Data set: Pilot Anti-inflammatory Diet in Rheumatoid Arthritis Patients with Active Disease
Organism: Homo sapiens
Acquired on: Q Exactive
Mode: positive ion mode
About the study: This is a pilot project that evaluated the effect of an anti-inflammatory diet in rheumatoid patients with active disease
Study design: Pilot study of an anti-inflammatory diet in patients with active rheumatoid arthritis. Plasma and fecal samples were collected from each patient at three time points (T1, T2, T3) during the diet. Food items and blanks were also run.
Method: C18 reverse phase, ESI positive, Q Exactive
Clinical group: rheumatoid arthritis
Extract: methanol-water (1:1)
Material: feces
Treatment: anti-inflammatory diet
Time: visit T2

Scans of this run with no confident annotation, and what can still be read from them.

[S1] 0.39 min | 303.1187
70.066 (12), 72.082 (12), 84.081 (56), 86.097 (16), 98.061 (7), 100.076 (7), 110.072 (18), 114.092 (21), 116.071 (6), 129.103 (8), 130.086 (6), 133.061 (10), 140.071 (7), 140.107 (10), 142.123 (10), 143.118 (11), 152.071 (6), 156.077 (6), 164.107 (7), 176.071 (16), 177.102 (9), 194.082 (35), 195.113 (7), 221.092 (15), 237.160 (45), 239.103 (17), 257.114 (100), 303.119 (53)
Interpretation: C12H19N2O7+; most likely C12H18N2O7 as [M+H]+. No structure assigned. Likely class: Carboxylic acids and derivatives.
Annotated peaks: 70.066 = C4H8N+; 72.082 = C4H10N+; 84.081 = C5H10N+; 86.097 = C5H12N+; 98.061 = C5H8NO+; 100.076 = C5H10NO+; 114.092 = C6H12NO+; 116.071 = C5H10NO2+; 129.103 = C6H13N2O+; 130.086 = C6H12NO2+; 133.061 = C4H9N2O3+; 140.071 = C7H10NO2+; 140.107 = C8H14NO+; 142.123 = C8H16NO+; 143.118 = C7H15N2O+; 152.071 = C8H10NO2+; 164.107 = C10H14NO+; 176.071 = C10H10NO2+; 177.102 = C10H13N2O+; 194.082 = C10H12NO3+; 195.113 = C10H15N2O2+; 221.092 = C11H13N2O3+ loss of CH6O4; 239.103 = C11H15N2O4+ loss of CH2O2 + H2O; 257.114 = C11H17N2O5+ loss of CH2O2; 303.119 = C12H19N2O7+ precursor

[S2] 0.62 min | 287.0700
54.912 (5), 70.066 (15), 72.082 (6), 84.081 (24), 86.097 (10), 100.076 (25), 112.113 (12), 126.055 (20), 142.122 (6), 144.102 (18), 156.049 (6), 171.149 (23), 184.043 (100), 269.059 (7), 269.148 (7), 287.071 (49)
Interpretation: Composition C11H15N2O5S+; not identified further. This scan alone may not settle the call.
Annotated peaks: 70.066 = C4H8N+; 72.082 = C4H10N+; 84.081 = C5H10N+; 86.097 = C5H12N+; 100.076 = C5H10NO+; 126.055 = C6H8NO2+; 156.049 = C7H10NOS+; 184.043 = C8H10NO2S+; 269.059 = C11H13N2O4S+ loss of H2O; 287.071 = C11H15N2O5S+ precursor

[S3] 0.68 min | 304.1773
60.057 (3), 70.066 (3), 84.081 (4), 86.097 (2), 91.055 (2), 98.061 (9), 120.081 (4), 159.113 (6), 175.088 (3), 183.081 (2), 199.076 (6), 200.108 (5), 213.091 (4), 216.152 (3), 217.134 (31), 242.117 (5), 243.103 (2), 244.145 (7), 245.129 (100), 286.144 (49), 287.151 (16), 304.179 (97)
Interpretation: Likely N=C(N)NCCCC1NC(=O)C(Cc2ccccc2)NC1=O or a close isomer (C15H21N5O2, [M+H]+).
Annotated peaks: 84.081 = C5H10N+; 98.061 = C5H8NO+; 120.081 = C8H10N+; 159.113 = C7H15N2O2+; 200.108 = C13H14NO+; 217.134 = C13H17N2O+ loss of C2H5N3O; 244.145 = C14H18N3O+ loss of CH4N2O; 245.129 = C14H17N2O2+ loss of CH5N3; 286.144 = C15H18N4O2+•; 287.151 = C15H19N4O2+ loss of NH3; 304.179 = C15H22N5O2+ precursor
Candidates for C15H21N5O2 [M+H]+, with the chance of each: N=C(N)NCCCC1NC(=O)C(Cc2ccccc2)NC1=O, p=73%; not listed, p=27%

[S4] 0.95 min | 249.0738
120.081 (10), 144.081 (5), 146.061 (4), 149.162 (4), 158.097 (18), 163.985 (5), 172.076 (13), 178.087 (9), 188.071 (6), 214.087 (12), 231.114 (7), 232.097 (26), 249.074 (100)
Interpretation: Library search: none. Formula: undetermined. By mass alone: 144.081 C10H10N+.

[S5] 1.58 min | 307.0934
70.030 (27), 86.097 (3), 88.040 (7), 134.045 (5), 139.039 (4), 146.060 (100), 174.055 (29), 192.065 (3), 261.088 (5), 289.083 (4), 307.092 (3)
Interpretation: [M+H]+ of C14H14N2O6; best candidate, uncertain: 2-oxindole-3-acetyl-aspartic acid, O=C(O)CC(NC(=O)CC1C(=O)Nc2ccccc21)C(=O)O.
Annotated peaks: 70.030 = C3H4NO+; 88.040 = C3H6NO2+; 134.045 = C4H8NO4+; 146.060 = C9H8NO+; 174.055 = C10H8NO2+; 261.088 = C13H13N2O4+ loss of CH2O2; 289.083 = C14H13N2O5+ loss of H2O; 307.092 = C14H15N2O6+ precursor
Candidates for C14H14N2O6 [M+H]+, with the chance of each: 2-oxindole-3-acetyl-aspartic acid, O=C(O)CC(NC(=O)CC1C(=O)Nc2ccccc21)C(=O)O, p=68%; not listed, p=32%

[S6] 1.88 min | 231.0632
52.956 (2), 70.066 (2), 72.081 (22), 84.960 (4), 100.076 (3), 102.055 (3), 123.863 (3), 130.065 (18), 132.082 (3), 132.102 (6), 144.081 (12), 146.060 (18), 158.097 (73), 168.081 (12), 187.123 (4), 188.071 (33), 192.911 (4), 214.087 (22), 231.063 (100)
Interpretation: Best ion formula, uncertain: C11H12NaO4+. This ion alone may not settle the call. Some main peaks are unassigned, so the spectrum may be mixed.

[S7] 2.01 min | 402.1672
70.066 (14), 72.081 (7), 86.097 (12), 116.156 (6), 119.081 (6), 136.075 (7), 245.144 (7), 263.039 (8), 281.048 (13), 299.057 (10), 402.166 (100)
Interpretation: Best ion formula, uncertain: C15H29N3NaO6S+. This ion alone may not settle the call.
Annotated peaks: 70.066 = C4H8N+; 72.081 = C4H10N+; 86.097 = C5H12N+; 136.075 = C6H11NNaO+; 299.057 = C11H16NaO6S+; 402.166 = C15H29N3NaO6S+ precursor

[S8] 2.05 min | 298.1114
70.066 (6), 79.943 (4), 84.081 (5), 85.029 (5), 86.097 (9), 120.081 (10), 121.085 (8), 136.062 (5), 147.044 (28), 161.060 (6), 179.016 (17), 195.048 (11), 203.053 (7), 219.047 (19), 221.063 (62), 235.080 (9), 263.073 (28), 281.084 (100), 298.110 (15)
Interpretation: Best ion formula, uncertain: C14H20NO4S+.
Annotated peaks: 70.066 = C4H8N+; 84.081 = C5H10N+; 85.029 = C4H5O2+; 86.097 = C5H12N+; 120.081 = C8H10N+; 136.062 = C4H10NO4+; 147.044 = C9H7O2+; 161.060 = C10H9O2+; 179.016 = C9H7O2S+; 195.048 = C10H11O2S+; 203.053 = C12H11OS+ loss of C2H9NO3; 219.047 = C12H11O2S+ loss of C2H9NO2; 221.063 = C12H13O2S+ loss of C2H7NO2; 235.080 = C13H15O2S+ loss of CH5NO2; 281.084 = C14H17O4S+ loss of NH3; 298.110 = C14H20NO4S+ precursor

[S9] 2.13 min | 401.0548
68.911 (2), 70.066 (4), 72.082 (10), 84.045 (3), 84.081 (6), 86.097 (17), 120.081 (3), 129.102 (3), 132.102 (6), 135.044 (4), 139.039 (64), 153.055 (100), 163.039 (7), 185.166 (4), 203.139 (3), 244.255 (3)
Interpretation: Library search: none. Candidate ion formulas, none certain: C11H14N4NaO11+ 0.35. By mass alone: 153.055 C8H9O3+, 139.039 C7H7O3+, 132.102 C6H14NO2+, 86.097 C5H12N+, 84.081 C5H10N+, 72.082 C4H10N+. Commonly read as 86.097 (leucine or isoleucine immonium), though other structures fit.

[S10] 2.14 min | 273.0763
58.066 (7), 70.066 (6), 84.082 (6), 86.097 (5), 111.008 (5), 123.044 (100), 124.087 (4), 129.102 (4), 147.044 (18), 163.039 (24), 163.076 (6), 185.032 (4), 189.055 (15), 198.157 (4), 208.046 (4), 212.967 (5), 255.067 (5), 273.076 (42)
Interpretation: Best ion formula, uncertain: C15H13O5+. This ion alone may not settle the call.
Annotated peaks: 111.008 = C5H3O3+; 123.044 = C7H7O2+; 147.044 = C9H7O2+; 163.039 = C9H7O3+; 189.055 = C11H9O3+ loss of C4H4O2; 255.067 = C15H11O4+ loss of H2O; 273.076 = C15H13O5+ precursor

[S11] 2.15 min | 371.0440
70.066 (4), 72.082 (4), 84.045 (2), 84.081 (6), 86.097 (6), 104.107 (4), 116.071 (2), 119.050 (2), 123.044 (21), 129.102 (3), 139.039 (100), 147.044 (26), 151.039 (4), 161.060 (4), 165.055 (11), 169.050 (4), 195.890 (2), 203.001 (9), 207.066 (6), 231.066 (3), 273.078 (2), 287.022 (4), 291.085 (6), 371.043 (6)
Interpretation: C15H15O9S+; most likely C15H14O9S as [M+H]+. No structure assigned. Likely class: Flavonoids.
Annotated peaks: 123.044 = C7H7O2+; 139.039 = C7H7O3+; 147.044 = C9H7O2+; 161.060 = C10H9O2+; 165.055 = C9H9O3+; 203.001 = C7H7O5S+; 207.066 = C11H11O4+; 287.022 = C11H11O7S+ loss of C4H4O2; 371.043 = C15H15O9S+ precursor
Candidates for C15H14O9S [M+H]+, with the chance of each: Catechin 3'-sulfate, O=S(=O)(O)Oc1cc(C2Oc3cc(O)cc(O)c3CC2O)ccc1O, p=6%; Catechin 4'-sulfate, O=S(=O)(O)Oc1ccc(C2Oc3cc(O)cc(O)c3CC2O)cc1O, p=4%; not listed, p=90%

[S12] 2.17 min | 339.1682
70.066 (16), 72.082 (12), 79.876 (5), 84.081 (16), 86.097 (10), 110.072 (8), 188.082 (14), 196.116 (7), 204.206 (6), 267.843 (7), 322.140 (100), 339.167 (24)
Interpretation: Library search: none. Formula: undetermined. By mass alone: 110.072 C5H8N3+, 86.097 C5H12N+, 84.081 C5H10N+, 72.082 C4H10N+, 70.066 C4H8N+. Commonly read as 84.081 (lysine or pipecolate immonium), 70.066 (proline immonium), though other structures fit.

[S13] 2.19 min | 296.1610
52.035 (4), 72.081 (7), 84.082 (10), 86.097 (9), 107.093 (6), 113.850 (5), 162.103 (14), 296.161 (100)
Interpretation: Best ion formula, uncertain: C14H22N3O4+. This ion alone may not settle the call.
Annotated peaks: 72.081 = C4H10N+; 84.082 = C5H10N+; 86.097 = C5H12N+; 162.103 = C9H12N3+; 296.161 = C14H22N3O4+ precursor

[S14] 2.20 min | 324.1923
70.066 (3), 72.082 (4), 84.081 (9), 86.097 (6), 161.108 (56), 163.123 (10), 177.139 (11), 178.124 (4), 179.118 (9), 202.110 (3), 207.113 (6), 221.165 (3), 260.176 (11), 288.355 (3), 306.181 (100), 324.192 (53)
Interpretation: Best ion formula, uncertain: C16H26N3O4+. This scan alone may not settle the call.
Annotated peaks: 72.082 = C4H10N+; 84.081 = C5H10N+; 86.097 = C5H12N+; 161.108 = C10H13N2+; 163.123 = C10H15N2+; 177.139 = C11H17N2+; 179.118 = C10H15N2O+; 207.113 = C11H15N2O2+; 260.176 = C15H22N3O+ loss of CH2O2 + H2O; 306.181 = C16H24N3O3+ loss of H2O; 324.192 = C16H26N3O4+ precursor

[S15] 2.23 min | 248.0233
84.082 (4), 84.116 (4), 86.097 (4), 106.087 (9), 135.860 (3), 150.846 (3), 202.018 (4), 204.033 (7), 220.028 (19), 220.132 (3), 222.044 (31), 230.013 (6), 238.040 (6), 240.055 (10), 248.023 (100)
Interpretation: Probably not a sample metabolite as such: calcium adduct ion, CaC10H10NO4+.

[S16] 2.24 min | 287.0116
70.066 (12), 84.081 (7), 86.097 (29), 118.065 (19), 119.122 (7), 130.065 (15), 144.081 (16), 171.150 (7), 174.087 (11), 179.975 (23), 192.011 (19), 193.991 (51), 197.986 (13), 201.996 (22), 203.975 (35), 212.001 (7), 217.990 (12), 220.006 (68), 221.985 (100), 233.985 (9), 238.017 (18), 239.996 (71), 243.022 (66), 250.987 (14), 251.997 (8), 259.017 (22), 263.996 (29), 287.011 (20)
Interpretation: Probably not a sample metabolite as such: iron adduct ion, FeC12H11N2O3+.

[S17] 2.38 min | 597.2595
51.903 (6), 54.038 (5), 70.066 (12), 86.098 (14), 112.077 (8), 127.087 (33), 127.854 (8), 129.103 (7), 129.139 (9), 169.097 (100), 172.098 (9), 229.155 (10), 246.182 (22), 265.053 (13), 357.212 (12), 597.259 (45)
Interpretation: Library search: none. Formula: undetermined. By mass alone: 172.098 C8H14NO3+, 129.139 C7H17N2+, 129.103 C6H13N2O+, 127.087 C6H11N2O+, 70.066 C4H8N+.

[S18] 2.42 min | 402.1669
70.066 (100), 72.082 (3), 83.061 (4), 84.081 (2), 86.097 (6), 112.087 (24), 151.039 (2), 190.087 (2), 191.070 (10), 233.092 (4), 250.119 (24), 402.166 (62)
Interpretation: Best ion formula, uncertain: C20H24N3O6+.
Annotated peaks: 70.066 = C4H8N+; 86.097 = C5H12N+; 112.087 = C5H10N3+; 191.070 = C11H11O3+; 250.119 = C12H16N3O3+; 402.166 = C20H24N3O6+ precursor

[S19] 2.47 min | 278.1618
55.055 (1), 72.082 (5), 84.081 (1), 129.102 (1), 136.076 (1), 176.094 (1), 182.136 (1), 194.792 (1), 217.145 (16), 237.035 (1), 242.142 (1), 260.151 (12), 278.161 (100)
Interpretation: Best ion formula, uncertain: C13H20N5O2+.
Annotated peaks: 72.082 = C4H10N+; 84.081 = C5H10N+; 129.102 = C6H13N2O+; 136.076 = C8H10NO+; 176.094 = C8H10N5+; 217.145 = C12H17N4+ loss of CH3NO2; 260.151 = C13H18N5O+ loss of H2O; 278.161 = C13H20N5O2+ precursor
Candidates for C13H19N5O2 [M+H]+, with the chance of each: CCc1nc2ncnn2c(N)c1CCCCCC(=O)O, p=31%; not listed, p=69%
